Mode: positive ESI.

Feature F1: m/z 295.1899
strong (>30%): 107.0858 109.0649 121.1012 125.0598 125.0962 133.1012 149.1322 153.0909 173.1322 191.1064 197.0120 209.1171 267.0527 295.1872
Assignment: By mass alone: 173.1322 C13H17+, 153.0909 C9H13O2+, 149.1322 C11H17+, 133.1012 C10H13+, 125.0962 C8H13O+, 125.0598 C7H9O2+, 109.0649 C7H9O+, 107.0858 C8H11+. RT = 2.9 min

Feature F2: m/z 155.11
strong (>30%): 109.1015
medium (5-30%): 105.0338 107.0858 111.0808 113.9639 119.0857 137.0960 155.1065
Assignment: No confident match or formula. RT = 2.9 min

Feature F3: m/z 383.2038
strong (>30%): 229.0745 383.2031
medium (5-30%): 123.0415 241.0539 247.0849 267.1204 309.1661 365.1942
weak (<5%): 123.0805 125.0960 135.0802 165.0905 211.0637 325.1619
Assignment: By mass alone: 135.0802 C9H11O+, 125.0960 C8H13O+, 123.0805 C8H11O+. RT = 2.9 min

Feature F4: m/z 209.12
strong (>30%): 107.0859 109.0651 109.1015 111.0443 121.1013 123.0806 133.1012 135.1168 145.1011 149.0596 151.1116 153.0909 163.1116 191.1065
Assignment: Unknown. RT = 2.9 min

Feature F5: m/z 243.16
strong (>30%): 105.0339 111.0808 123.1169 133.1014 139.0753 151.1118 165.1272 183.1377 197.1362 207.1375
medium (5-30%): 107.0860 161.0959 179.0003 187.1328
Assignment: By mass alone: 165.1272 C11H17O+, 151.1118 C10H15O+, 139.0753 C8H11O2+, 123.1169 C9H15+, 111.0808 C7H11O+, 107.0860 C8H11+. RT = 2.8 min

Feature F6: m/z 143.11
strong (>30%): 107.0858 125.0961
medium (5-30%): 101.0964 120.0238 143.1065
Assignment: Not annotated. RT = 2.9 min

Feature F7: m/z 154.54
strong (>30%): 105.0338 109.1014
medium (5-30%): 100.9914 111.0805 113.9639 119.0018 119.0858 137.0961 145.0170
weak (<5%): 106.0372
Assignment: Not annotated. RT = 2.9 min

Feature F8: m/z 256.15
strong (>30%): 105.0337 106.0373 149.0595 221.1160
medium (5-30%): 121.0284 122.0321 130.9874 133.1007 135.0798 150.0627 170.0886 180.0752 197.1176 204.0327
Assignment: Not annotated. RT = 2.9 min

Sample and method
Listed for the study as a whole: Homo sapiens, Felis catus
MS platform: qExactive
Preparation in this study: Swabs extracted 2 h in 70% methanol, dried, redissolved in methanol; Vanquish UHPLC C18 Kinetex column, water/acetonitrile with 0.1% formic acid gradient, QExactive positive mode data-dependent MS/MS.
Extract: 70% methanol swab extract
Method: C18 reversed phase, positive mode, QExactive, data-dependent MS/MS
Title: Fermentation Festival Samples GNPS
Keywords: Fermentation
Repository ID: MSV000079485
